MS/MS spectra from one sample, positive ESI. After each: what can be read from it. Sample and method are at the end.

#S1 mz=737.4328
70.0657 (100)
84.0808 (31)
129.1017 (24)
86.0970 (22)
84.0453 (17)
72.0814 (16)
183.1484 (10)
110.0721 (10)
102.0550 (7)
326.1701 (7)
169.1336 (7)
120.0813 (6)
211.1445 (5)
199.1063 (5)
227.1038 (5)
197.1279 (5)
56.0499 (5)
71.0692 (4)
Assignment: Low-mass fragments fit 120.0813 C8H10N+, 110.0721 C5H8N3+, 102.0550 C4H8NO2+, 86.0970 C5H12N+, 84.0808 C5H10N+, 84.0453 C4H6NO+, 72.0814 C4H10N+, 70.0657 C4H8N+. Commonly read as 86.0970 (leucine or isoleucine immonium), 84.0808 (lysine or pipecolate immonium), 84.0453 (glutamate or glutamine fragment), though other structures fit. Formula: undetermined. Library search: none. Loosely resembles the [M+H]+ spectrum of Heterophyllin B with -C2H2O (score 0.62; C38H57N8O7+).

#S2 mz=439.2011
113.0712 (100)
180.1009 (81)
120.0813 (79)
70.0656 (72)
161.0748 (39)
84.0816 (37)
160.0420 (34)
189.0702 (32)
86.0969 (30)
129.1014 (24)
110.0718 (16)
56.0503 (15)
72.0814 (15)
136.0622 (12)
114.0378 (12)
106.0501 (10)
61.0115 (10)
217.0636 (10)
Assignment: Low-mass fragments fit 136.0622 C5H6N5+, 120.0813 C8H10N+, 113.0712 C5H9N2O+, 110.0718 C5H8N3+, 106.0501 C3H8NO3+, 86.0969 C5H12N+, 84.0816 C5H10N+, 72.0814 C4H10N+, 70.0656 C4H8N+. Commonly read as 120.0813 (phenylalanine immonium), 110.0718 (histidine immonium), 84.0816 (lysine or pipecolate immonium), though other structures fit. Candidate ion formulas, none certain: C20H31N4O5S+ (85% of fragment height). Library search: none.

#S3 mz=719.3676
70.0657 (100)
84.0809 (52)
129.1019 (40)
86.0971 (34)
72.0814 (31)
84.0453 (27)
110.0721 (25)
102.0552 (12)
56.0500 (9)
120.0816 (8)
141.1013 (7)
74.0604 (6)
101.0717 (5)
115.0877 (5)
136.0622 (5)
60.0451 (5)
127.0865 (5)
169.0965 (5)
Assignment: Low-mass fragments fit 136.0622 C5H6N5+, 120.0816 C8H10N+, 115.0877 C5H11N2O+, 110.0721 C5H8N3+, 102.0552 C4H8NO2+, 101.0717 C4H9N2O+, 86.0971 C5H12N+, 84.0809 C5H10N+, 84.0453 C4H6NO+, 74.0604 C3H8NO+, 72.0814 C4H10N+, 70.0657 C4H8N+, 60.0451 C2H6NO+, 56.0500 C3H6N+. Commonly read as 110.0721 (histidine immonium), 86.0971 (leucine or isoleucine immonium), 84.0809 (lysine or pipecolate immonium), though other structures fit. Formula: undetermined. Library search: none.

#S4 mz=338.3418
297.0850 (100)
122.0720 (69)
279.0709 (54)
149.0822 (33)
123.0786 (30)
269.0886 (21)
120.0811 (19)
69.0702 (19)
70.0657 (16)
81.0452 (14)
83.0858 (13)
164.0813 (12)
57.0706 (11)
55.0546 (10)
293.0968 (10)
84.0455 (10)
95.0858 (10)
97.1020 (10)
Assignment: Composition C22H44NO+; not identified further. A better scan would help confirm this. Much of the strong signal is not assigned to this ion.

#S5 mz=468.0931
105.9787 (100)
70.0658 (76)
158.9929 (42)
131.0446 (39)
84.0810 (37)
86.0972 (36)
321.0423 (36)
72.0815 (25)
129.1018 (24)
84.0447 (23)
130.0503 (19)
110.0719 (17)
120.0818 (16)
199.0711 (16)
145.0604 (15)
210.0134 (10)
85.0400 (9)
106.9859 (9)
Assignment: Low-mass fragments fit 130.0503 C5H8NO3+, 120.0818 C8H10N+, 110.0719 C5H8N3+, 86.0972 C5H12N+, 85.0400 C3H5N2O+, 84.0810 C5H10N+, 84.0447 C4H6NO+, 72.0815 C4H10N+, 70.0658 C4H8N+. Commonly read as 120.0818 (phenylalanine immonium), 110.0719 (histidine immonium), 86.0972 (leucine or isoleucine immonium), though other structures fit. Formula: undetermined. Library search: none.

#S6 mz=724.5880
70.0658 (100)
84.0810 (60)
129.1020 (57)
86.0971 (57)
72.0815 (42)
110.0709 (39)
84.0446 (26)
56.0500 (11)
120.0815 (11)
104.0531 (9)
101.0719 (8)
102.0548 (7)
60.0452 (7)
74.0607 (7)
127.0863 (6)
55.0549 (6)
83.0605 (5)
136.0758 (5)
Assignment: Low-mass fragments fit 120.0815 C8H10N+, 102.0548 C4H8NO2+, 101.0719 C4H9N2O+, 86.0971 C5H12N+, 84.0810 C5H10N+, 84.0446 C4H6NO+, 83.0605 C4H7N2+, 74.0607 C3H8NO+, 72.0815 C4H10N+, 70.0658 C4H8N+, 60.0452 C2H6NO+, 56.0500 C3H6N+, 55.0549 C4H7+. Commonly read as 86.0971 (leucine or isoleucine immonium), 84.0810 (lysine or pipecolate immonium), 84.0446 (glutamate or glutamine fragment), though other structures fit. Formula: undetermined. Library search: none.

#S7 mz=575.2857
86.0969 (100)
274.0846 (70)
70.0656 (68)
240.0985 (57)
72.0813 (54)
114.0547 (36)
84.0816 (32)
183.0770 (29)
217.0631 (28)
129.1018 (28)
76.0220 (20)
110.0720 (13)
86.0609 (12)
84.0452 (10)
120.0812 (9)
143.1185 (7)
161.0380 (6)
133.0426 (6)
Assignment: Low-mass fragments fit 143.1185 C7H15N2O+, 120.0812 C8H10N+, 110.0720 C5H8N3+, 86.0969 C5H12N+, 86.0609 C4H8NO+, 84.0816 C5H10N+, 84.0452 C4H6NO+, 72.0813 C4H10N+, 70.0656 C4H8N+. Commonly read as 86.0969 (leucine or isoleucine immonium), 84.0816 (lysine or pipecolate immonium), 70.0656 (proline immonium), though other structures fit. Formula: undetermined. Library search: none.

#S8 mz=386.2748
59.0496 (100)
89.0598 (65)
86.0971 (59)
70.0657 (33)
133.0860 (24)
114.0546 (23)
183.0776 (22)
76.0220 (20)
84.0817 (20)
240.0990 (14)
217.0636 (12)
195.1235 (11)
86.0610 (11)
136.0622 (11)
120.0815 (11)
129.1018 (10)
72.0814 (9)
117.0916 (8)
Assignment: Low-mass fragments fit 136.0622 C5H6N5+, 133.0860 C6H13O3+, 120.0815 C8H10N+, 117.0916 C6H13O2+, 89.0598 C4H9O2+, 86.0971 C5H12N+, 84.0817 C5H10N+, 72.0814 C4H10N+, 70.0657 C4H8N+, 59.0496 C3H7O+. Commonly read as 133.0860 (polyethylene glycol unit), 89.0598 (polyethylene glycol unit), 86.0971 (leucine or isoleucine immonium), though other structures fit. Formula: undetermined. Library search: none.

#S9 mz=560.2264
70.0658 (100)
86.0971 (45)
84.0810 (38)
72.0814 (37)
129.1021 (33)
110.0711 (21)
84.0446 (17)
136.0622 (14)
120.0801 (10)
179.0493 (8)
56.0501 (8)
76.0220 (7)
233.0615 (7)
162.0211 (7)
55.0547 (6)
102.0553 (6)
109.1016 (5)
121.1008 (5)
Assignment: Low-mass fragments fit 136.0622 C5H6N5+, 109.1016 C8H13+, 102.0553 C4H8NO2+, 86.0971 C5H12N+, 84.0810 C5H10N+, 84.0446 C4H6NO+, 72.0814 C4H10N+, 70.0658 C4H8N+, 56.0501 C3H6N+, 55.0547 C4H7+. Commonly read as 86.0971 (leucine or isoleucine immonium), 84.0810 (lysine or pipecolate immonium), 84.0446 (glutamate or glutamine fragment), though other structures fit. Formula: undetermined. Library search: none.

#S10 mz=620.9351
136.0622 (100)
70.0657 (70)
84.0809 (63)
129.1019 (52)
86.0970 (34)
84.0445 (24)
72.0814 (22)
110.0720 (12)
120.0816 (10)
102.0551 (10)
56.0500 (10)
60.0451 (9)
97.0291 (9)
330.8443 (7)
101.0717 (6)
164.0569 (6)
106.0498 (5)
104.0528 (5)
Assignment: Low-mass fragments fit 136.0622 C5H6N5+, 120.0816 C8H10N+, 110.0720 C5H8N3+, 106.0498 C3H8NO3+, 102.0551 C4H8NO2+, 101.0717 C4H9N2O+, 97.0291 C5H5O2+, 86.0970 C5H12N+, 84.0809 C5H10N+, 84.0445 C4H6NO+, 72.0814 C4H10N+, 70.0657 C4H8N+, 60.0451 C2H6NO+, 56.0500 C3H6N+. Commonly read as 136.0622 (protonated adenine), 86.0970 (leucine or isoleucine immonium), 84.0809 (lysine or pipecolate immonium), though other structures fit. Formula: undetermined. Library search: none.

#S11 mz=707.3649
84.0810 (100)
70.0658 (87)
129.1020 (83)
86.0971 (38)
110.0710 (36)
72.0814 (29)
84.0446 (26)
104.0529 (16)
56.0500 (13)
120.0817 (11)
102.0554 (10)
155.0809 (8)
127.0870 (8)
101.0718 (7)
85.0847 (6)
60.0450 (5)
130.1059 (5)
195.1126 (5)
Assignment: Low-mass fragments fit 127.0870 C6H11N2O+, 120.0817 C8H10N+, 102.0554 C4H8NO2+, 101.0718 C4H9N2O+, 86.0971 C5H12N+, 84.0810 C5H10N+, 84.0446 C4H6NO+, 72.0814 C4H10N+, 70.0658 C4H8N+, 60.0450 C2H6NO+, 56.0500 C3H6N+. Commonly read as 86.0971 (leucine or isoleucine immonium), 84.0810 (lysine or pipecolate immonium), 84.0446 (glutamate or glutamine fragment), though other structures fit. Formula: undetermined. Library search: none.

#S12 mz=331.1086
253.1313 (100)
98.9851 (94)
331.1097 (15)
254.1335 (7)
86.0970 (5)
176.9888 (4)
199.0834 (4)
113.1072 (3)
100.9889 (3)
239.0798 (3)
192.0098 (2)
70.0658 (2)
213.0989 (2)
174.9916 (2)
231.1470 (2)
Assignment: Likely benzylpenilloic acid, CC1(C)SC(CNC(=O)Cc2ccccc2)NC1C(=O)O (C15H20N2O3S, [M+Na]+). Likely class: Carboxylic acids and derivatives. Another ion of the same compound would help confirm this.
Assigned peaks: 86.0970 C5H12N+ | 253.1313 C14H18N2NaO+ (loss of CH2O2S) | 331.1097 precursor

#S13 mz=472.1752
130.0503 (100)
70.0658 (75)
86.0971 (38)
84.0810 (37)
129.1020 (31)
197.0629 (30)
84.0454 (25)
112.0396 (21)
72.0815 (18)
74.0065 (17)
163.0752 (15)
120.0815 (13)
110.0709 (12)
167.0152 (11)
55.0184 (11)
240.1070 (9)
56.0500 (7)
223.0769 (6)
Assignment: Low-mass fragments fit 130.0503 C5H8NO3+, 120.0815 C8H10N+, 112.0396 C5H6NO2+, 86.0971 C5H12N+, 84.0810 C5H10N+, 72.0815 C4H10N+, 70.0658 C4H8N+, 56.0500 C3H6N+, 55.0184 C3H3O+. Commonly read as 86.0971 (leucine or isoleucine immonium), 84.0810 (lysine or pipecolate immonium), 70.0658 (proline immonium), though other structures fit. Formula: undetermined. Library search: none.

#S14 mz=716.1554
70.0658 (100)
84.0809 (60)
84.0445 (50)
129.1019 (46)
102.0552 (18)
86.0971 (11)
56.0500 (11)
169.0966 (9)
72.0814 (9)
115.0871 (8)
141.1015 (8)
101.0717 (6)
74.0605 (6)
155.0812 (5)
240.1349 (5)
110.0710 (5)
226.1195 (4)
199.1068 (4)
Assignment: Low-mass fragments fit 115.0871 C5H11N2O+, 102.0552 C4H8NO2+, 101.0717 C4H9N2O+, 86.0971 C5H12N+, 84.0809 C5H10N+, 84.0445 C4H6NO+, 74.0605 C3H8NO+, 72.0814 C4H10N+, 70.0658 C4H8N+, 56.0500 C3H6N+. Commonly read as 84.0809 (lysine or pipecolate immonium), 84.0445 (glutamate or glutamine fragment), 70.0658 (proline immonium), though other structures fit. Formula: undetermined. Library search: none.

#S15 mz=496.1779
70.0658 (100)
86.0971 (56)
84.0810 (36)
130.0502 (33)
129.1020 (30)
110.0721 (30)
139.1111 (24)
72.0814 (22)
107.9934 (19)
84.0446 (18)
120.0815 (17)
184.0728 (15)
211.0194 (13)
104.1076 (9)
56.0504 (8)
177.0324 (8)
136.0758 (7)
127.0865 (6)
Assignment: Low-mass fragments fit 136.0758 C8H10NO+, 130.0502 C5H8NO3+, 120.0815 C8H10N+, 110.0721 C5H8N3+, 104.1076 C5H14NO+, 86.0971 C5H12N+, 84.0810 C5H10N+, 84.0446 C4H6NO+, 72.0814 C4H10N+, 70.0658 C4H8N+. Commonly read as 120.0815 (phenylalanine immonium), 110.0721 (histidine immonium), 84.0810 (lysine or pipecolate immonium), though other structures fit. Formula: undetermined. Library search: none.

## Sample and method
Study organism: Rattus norvegicus
Mass spectrometer: Thermo Q Exactive HF-X Orbitrap
Preparation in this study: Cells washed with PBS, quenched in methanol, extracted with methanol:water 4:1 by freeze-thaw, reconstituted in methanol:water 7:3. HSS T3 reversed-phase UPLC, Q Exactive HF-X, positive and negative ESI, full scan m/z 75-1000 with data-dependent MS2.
Sample metadata: method: positive ion mode, reversed phase HSS T3; chromatography: Reversed phase; ACQUITY UPLC HSS T3 (100 x 2.1mm,1.8um); material: Rat H9C2 cell line
Dataset: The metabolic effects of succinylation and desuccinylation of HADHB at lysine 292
